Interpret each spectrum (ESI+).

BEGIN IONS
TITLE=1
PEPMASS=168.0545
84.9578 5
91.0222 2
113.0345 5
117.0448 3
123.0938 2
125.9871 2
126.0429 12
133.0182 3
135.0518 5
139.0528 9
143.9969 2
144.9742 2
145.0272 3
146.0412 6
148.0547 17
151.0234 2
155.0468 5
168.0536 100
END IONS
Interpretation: Mass differences fit H2O + NH3 to 133.0182, C2H2O to 126.0429. Formula: undetermined. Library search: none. RT = 2.2 min

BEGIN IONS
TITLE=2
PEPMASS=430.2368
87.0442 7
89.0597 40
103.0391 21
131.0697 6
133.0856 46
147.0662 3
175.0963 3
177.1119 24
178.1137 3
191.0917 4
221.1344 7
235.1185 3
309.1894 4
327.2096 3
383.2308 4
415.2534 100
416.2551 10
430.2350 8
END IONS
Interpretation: Small ions: 103.0391 C4H7O3+, 89.0597 C4H9O2+, 87.0442 C4H7O2+. Possible markers: 89.0597 (polyethylene glycol unit). Formula: undetermined. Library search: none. RT = 2.6 min

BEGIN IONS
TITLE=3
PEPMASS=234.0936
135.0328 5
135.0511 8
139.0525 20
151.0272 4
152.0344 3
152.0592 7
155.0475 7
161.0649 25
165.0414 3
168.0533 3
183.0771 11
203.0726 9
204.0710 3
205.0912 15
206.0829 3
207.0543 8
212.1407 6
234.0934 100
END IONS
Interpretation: Formula: undetermined. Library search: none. RT = 2.6 min

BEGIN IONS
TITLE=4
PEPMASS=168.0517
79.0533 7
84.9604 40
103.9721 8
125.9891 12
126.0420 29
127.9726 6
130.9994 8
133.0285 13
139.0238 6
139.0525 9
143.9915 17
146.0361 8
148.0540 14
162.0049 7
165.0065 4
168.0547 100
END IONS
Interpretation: Mass differences fit C2H2O to 126.0420. Formula: undetermined. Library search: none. RT = 2.2 min

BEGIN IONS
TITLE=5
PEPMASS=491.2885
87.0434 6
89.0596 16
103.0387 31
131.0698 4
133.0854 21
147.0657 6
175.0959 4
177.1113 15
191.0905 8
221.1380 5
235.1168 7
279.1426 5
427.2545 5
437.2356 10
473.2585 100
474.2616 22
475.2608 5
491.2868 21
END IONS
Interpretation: Ion formula probably C28H44O5P+. The call may need more than this one scan. RT = 2.7 min

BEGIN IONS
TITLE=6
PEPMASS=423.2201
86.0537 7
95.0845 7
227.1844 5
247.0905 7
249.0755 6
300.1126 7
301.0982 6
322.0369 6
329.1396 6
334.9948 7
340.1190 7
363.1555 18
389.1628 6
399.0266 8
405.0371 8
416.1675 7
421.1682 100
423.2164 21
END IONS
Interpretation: Ion formula probably C26H32ClN2O+. This scan alone may not settle the call. Much of the strong signal is not assigned to this ion. RT = 2.6 min

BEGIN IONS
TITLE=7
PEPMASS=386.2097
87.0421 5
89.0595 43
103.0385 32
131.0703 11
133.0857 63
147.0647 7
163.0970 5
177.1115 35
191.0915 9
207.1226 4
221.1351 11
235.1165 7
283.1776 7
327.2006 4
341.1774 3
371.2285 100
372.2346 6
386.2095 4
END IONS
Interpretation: Probably not a sample metabolite as such: magnesium adduct ion, MgC13H34N2O9+. This scan alone may not settle the call. (p = 0.73). RT = 2.5 min

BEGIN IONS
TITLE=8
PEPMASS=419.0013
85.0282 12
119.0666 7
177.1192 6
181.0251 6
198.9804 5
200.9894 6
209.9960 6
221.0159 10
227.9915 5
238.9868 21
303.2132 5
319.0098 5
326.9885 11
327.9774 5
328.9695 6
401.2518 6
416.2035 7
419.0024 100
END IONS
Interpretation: Ion formula probably C12H19Cl3NaO8+. This scan alone may not settle the call. RT = 2.4 min

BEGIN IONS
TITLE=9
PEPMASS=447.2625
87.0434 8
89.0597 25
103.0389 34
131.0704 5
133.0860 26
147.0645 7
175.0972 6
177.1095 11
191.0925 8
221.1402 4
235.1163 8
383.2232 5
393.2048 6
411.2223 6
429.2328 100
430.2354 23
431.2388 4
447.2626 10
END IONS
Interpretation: Small ions: 133.0860 C6H13O3+, 103.0389 C4H7O3+, 89.0597 C4H9O2+, 87.0434 C4H7O2+. Possible markers: 133.0860 (polyethylene glycol unit), 89.0597 (polyethylene glycol unit). Formula: undetermined. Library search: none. RT = 2.6 min

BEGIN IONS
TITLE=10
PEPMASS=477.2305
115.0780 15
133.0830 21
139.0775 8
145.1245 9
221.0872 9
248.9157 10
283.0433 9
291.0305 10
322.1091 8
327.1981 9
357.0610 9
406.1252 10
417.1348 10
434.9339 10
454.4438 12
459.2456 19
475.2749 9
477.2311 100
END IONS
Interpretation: Ion formula probably C20H38NaO11+. Another ion of the same compound would help confirm this. RT = 2.6 min

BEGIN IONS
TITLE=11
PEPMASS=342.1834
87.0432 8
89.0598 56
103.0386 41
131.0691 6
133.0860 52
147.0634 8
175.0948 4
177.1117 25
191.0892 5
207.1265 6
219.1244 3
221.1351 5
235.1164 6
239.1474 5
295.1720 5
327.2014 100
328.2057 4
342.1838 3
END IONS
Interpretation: Probably not a sample metabolite as such: magnesium adduct ion, MgC18H28N3S+. (p = 0.64). RT = 2.4 min

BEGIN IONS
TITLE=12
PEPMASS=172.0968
83.0867 3
84.9598 4
98.0945 3
125.9839 3
126.0920 60 C7H12NO+ (CH2O2 lost)
126.1518 2
130.0064 4
131.9286 4
132.0022 6
144.9792 2
154.9686 4
155.0659 3
172.0974 100 precursor
END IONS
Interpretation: Likely formula C8H13NO3 ([M+H]+, ion C8H14NO3+). This scan alone may not settle the call. (p = 0.92). RT = 2.2 min

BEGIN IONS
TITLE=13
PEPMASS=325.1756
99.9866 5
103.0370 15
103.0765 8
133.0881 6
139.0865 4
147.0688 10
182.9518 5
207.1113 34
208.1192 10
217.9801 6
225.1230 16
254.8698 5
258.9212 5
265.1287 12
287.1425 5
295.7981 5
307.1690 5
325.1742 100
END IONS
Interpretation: Ion formula probably C16H25N2O5+. This scan alone may not settle the call. RT = 2.2 min

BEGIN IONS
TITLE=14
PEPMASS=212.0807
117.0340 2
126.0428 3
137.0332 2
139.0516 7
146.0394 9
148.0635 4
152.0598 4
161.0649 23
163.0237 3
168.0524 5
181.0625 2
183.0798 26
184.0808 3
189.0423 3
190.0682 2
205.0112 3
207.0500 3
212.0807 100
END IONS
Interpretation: Mass differences fit C2H4O2 to 152.0598, CH2O2 + H2O to 148.0635. Formula: undetermined. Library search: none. RT = 2.5 min

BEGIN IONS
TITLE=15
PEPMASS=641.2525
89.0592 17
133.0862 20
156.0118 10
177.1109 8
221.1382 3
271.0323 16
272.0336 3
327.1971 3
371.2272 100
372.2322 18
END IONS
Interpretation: Small ions: 133.0862 C6H13O3+, 89.0592 C4H9O2+. Possible markers: 133.0862 (polyethylene glycol unit), 89.0592 (polyethylene glycol unit). Formula: undetermined. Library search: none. RT = 2.5 min

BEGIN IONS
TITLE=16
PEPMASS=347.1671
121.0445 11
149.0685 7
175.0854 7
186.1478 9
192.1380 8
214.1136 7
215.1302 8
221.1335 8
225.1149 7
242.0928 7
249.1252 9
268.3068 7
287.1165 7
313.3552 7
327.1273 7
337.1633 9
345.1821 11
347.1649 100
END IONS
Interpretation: Ion formula probably C14H28NaO8+. Another ion of the same compound would help confirm this. RT = 2.7 min

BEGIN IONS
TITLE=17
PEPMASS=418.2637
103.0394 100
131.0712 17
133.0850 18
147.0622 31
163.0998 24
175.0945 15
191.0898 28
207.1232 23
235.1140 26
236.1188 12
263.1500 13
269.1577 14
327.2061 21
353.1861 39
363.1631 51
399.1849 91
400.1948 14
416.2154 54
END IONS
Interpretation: Small ions: 103.0394 C4H7O3+. Formula: undetermined. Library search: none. RT = 2.6 min

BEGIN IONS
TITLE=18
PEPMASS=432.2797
89.0597 23 C4H9O2+ from *CCOCCO
133.0858 29 C6H13O3+ from *CCOCCOCCO
134.0891 2
177.1117 16 C8H17O4+ from *CCOCCOCCOCCO
221.1375 5 C10H21O5+ from *CCOCCOCCOCCOCCO
265.1625 2
327.2013 3
371.2279 3
415.2537 100 C18H39O10+ (NH3 lost)
416.2570 18
417.2610 3
432.2802 37 precursor
END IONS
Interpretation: Likely Nonaethylene glycol, OCCOCCOCCOCCOCCOCCOCCOCCOCCO (C18H38O10, [M+NH4]+). (p = 0.87). RT = 2.6 min.
Candidates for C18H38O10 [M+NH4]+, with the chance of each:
  Nonaethylene glycol, OCCOCCOCCOCCOCCOCCOCCOCCOCCO (0.87)
  not listed (0.13)

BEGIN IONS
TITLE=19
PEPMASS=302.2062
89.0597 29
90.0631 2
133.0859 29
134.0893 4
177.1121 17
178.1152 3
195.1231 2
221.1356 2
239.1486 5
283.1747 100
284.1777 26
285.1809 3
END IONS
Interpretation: Probably not a sample metabolite as such: magnesium adduct ion, MgC16H31O2Na+. (p = 0.53). RT = 2.2 min

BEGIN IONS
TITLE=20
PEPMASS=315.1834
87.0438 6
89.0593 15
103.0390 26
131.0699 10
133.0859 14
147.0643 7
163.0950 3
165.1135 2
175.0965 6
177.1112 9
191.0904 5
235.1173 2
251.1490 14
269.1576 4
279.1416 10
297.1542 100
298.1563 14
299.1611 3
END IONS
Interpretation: Probably not a sample metabolite as such: magnesium adduct ion, MgC15H31O3S+. (p = 0.50). RT = 2.2 min

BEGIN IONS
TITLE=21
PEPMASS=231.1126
130.0644 19 C9H8N+ indolylmethyl (quinolinium)
143.0740 17
144.0815 6
146.0572 6
154.0643 8 C11H8N+ (C2H7NO2 lost)
155.0704 7
158.0960 100 C11H12N+ (C2H3NO2 lost)
159.0984 7
167.0692 12
168.0812 18 C12H10N+ (CH5NO2 lost)
170.0948 7
172.0765 5
188.0694 18 C11H10NO2+ (C2H5N lost)
189.0758 5
196.0778 8
214.0859 54 C13H12NO2+ (NH3 lost)
215.0952 6
231.1114 88 precursor
END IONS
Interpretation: Likely Tetrahydroharman-3-carboxylic acid, CC1NC(C(=O)O)Cc2c1[nH]c1ccccc21 (C13H14N2O2, [M+H]+). (p = 0.72). RT = 2.4 min.
Candidates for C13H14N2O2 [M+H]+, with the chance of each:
  Tetrahydroharman-3-carboxylic acid, CC1NC(C(=O)O)Cc2c1[nH]c1ccccc21 (0.72)
  not listed (0.28)

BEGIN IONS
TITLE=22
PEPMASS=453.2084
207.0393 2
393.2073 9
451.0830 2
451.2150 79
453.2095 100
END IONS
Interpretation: Ion formula probably C18H38KO10+. Another ion of the same compound would help confirm this. RT = 2.6 min

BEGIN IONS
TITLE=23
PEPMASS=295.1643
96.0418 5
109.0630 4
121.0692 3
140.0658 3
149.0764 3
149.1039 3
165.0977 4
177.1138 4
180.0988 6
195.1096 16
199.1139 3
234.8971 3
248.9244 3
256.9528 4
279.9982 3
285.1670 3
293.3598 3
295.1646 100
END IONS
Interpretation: Ion formula probably C15H23N2O4+. This scan alone may not settle the call. RT = 2.3 min

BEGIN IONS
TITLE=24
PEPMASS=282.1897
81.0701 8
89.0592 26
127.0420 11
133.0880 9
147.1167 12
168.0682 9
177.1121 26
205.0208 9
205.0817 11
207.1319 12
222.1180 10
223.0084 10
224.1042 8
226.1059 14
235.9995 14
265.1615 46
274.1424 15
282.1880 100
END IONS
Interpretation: Mass differences fit NH3 to 265.1615. Small ions: 147.1167 C11H15+, 89.0592 C4H9O2+, 81.0701 C6H9+. Possible markers: 89.0592 (polyethylene glycol unit). Formula: undetermined. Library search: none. RT = 2.4 min

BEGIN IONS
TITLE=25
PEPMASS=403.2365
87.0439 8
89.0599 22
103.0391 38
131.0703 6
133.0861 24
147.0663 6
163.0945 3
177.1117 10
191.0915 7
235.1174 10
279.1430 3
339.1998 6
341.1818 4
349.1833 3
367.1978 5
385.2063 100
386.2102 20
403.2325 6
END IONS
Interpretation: Probably not a sample metabolite as such: magnesium adduct ion, MgC14H36N4O6Na+. (p = 0.73). RT = 2.5 min

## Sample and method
Sample origin: Homo sapiens
Mass spectrometer: maXis
Preparation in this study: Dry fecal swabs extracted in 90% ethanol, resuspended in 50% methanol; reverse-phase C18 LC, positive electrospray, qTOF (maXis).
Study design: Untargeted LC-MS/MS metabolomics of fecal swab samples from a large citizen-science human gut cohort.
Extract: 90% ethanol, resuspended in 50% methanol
Material: feces
Title: AmericanGut3K dataset
Keywords: Fecal
